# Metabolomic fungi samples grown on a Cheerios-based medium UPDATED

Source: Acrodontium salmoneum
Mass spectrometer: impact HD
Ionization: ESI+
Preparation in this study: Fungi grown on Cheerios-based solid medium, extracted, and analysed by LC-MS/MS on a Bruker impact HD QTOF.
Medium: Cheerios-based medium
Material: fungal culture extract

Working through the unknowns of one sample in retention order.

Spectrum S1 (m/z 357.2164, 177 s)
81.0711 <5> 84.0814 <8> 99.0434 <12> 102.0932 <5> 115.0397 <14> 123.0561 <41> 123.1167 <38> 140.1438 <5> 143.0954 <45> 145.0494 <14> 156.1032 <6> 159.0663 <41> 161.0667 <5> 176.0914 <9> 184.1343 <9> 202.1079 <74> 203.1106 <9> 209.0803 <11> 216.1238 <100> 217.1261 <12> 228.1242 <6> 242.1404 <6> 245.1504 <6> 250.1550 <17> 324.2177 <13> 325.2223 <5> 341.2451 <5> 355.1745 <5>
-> Likely magnesium adduct ion: MgC17H34N2O2Cl+.

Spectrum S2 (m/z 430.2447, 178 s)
99.0441 <5> [C5H7O2+] 102.0924 <7> [C5H12NO+] 115.0399 <14> [C5H7O3+] 123.1174 <17> [C9H15+] 159.0658 <32> [C7H11O4+] 216.1240 <100> [C10H18NO4+] 217.1278 <11> 242.1396 <7> [C12H20NO4+ (loss of C9H16O4)] 430.2443 <9> [C21H36NO8+ (precursor)]
-> [M+H]+ of C21H35NO8, probably COC(=O)CCC(=O)OCCN1C(C)(C)CC(OC(=O)CCC(=O)OC)CC1(C)C. Likely class: Carboxylic acids and derivatives.
Possible structures for C21H35NO8 [M+H]+ (probability): COC(=O)CCC(=O)OCCN1C(C)(C)CC(OC(=O)CCC(=O)OC)CC1(C)C 0.78; none of these 0.22

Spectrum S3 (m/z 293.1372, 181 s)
105.0700 <14> [C8H9+ (loss of C6H13NaO5)] 107.0468 <9> [C5H8NaO+ (loss of C9H14O4)] 109.0675 <5> 109.1007 <5> [C8H13+ (loss of C6H9NaO5)] 115.0543 <6> [C9H7+ (loss of C5H15NaO5)] 123.0408 <5> 123.0807 <19> 125.1023 <5> 131.0836 <5> 149.0962 <11> [C10H13O+ (loss of C4H9NaO4)] 163.0766 <7> [C10H11O2+ (loss of C4H11NaO3)] 175.0769 <6> [C11H11O2+ (loss of C3H11NaO3)] 179.0690 <10> [C8H12NaO3+ (loss of C6H10O2)] 180.0783 <6> [C10H12O3+•] 191.0737 <5> 191.1116 <7> 199.1163 <6> 231.1375 <8> [C13H20NaO2+ (loss of CH2O3)] 235.1323 <14> [C12H20NaO3+ (loss of C2H2O2)] 237.1100 <9> [C11H18NaO4+ (loss of C3H4O)] 249.1493 <5> 276.1219 <5> 293.1381 <100> [C14H22NaO5+ (precursor)]
-> Tentative composition C14H22NaO5+. This ion alone may not settle the call.

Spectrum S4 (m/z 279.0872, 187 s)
145.0649 <5> [C10H9O+ (loss of C4H6O5)] 147.0447 <4> [C9H7O2+ (loss of C5H8O4)] 163.0398 <5> [C9H7O3+ (loss of C5H8O3)] 163.0759 <14> [C10H11O2+ (loss of C4H4O4)] 173.0603 <22> [C11H9O2+ (loss of C3H6O4)] 177.0191 <14> [C9H5O4+ (loss of C5H10O2)] 191.0710 <13> [C11H11O3+ (loss of C3H4O3)] 193.0487 <10> 201.0551 <24> [C12H9O3+ (loss of C2H6O3)] 219.0660 <100> [C12H11O4+ (loss of C2H4O2)] 220.0697 <10> 221.0455 <6> [C11H9O5+ (loss of C3H6O)]
-> Tentatively Citreoisocoumarin, CC(=O)CC(O)Cc1cc2cc(O)cc(O)c2c(=O)o1 or a related isomer (C14H14O6, [M+H]+). Likely class: Isocoumarins and derivatives.
Possible structures for C14H14O6 [M+H]+ (probability): Citreoisocoumarin, CC(=O)CC(O)Cc1cc2cc(O)cc(O)c2c(=O)o1 0.35; none of these 0.65

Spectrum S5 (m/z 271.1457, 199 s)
81.0374 <4> 93.0703 <6> [C7H9+ (loss of C9H10N2O2)] 109.0660 <7> [C7H9O+ (loss of C9H10N2O)] 129.0673 <5> [C5H9N2O2+ (loss of C11H10)] 133.1014 <7> [C10H13+ (loss of C6H6N2O2)] 154.0659 <100> [C11H8N+ (loss of C5H11NO2)] 155.0705 <21> 165.0920 <5> [C10H13O2+ (loss of C6H6N2)] 212.1092 <12> 225.0990 <10>
-> [M+H]+ of C16H18N2O2; best candidate, uncertain: Quinolactacin A, CCC(C)C1N=C(O)c2c1n(C)c1ccccc1c2=O. This scan alone may not settle the call.
Possible structures for C16H18N2O2 [M+H]+ (probability): Quinolactacin A, CCC(C)C1N=C(O)c2c1n(C)c1ccccc1c2=O 0.64; none of these 0.36

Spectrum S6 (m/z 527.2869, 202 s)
72.0820 <13> [C4H10N+] 120.0813 <74> [C8H10N+] 121.0840 <8> 136.0761 <4> [C8H10NO+] 165.0558 <5> [C9H9O3+] 171.1499 <11> [C9H19N2O+] 182.0819 <19> [C9H12NO3+] 199.1454 <7> [C10H19N2O2+] 219.1502 <100> [C13H19N2O+] 220.1529 <19> 247.1450 <52> [C14H19N2O2+] 248.1487 <9> 281.1510 <25> [C14H21N2O4+]
-> Tentatively Bilaid B, CC(C)C(NC(=O)C(N)Cc1ccccc1)C(=O)NC(C(=O)NC(Cc1ccc(O)cc1)C(=O)O)C(C)C or a related isomer (C28H38N4O6, [M+H]+). Likely class: Carboxylic acids and derivatives.
Possible structures for C28H38N4O6 [M+H]+ (probability): Bilaid B, CC(C)C(NC(=O)C(N)Cc1ccccc1)C(=O)NC(C(=O)NC(Cc1ccc(O)cc1)C(=O)O)C(C)C 0.64; none of these 0.36

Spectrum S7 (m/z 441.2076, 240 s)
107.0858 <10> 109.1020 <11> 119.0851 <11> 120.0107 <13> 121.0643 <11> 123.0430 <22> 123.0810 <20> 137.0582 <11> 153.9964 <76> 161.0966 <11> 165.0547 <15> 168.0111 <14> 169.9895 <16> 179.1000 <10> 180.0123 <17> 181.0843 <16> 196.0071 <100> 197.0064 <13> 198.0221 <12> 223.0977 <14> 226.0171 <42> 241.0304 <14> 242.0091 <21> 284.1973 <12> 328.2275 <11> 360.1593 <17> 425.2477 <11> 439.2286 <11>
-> By mass alone: 109.1020 C8H13+, 107.0858 C8H11+. Formula: undetermined. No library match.

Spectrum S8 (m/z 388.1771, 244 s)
136.0399 <8> [C7H6NO2+] 149.0230 <9> 160.0406 <25> [C9H6NO2+] 162.0577 <16> 163.0596 <4> 164.0354 <7> [C8H6NO3+] 165.0916 <7> [C10H13O2+] 174.0544 <7> 188.0347 <100> [C10H6NO3+] 189.0395 <10> 200.0715 <77> [C12H10NO2+ (loss of C9H16O4)] 201.0745 <7> 202.0853 <4> 206.0462 <54> [C10H8NO4+ (loss of C11H18O2)] 207.0503 <4> 228.0649 <13> [C10H12O6+•] 246.0754 <14> 247.0783 <4> 256.0616 <18> [C14H10NO4+ (loss of C7H16O2)] 274.0724 <14> [C14H12NO5+ (loss of C7H14O)] 292.0815 <5> 334.1408 <4> 342.1768 <5>
-> Tentative composition C21H26NO6+.
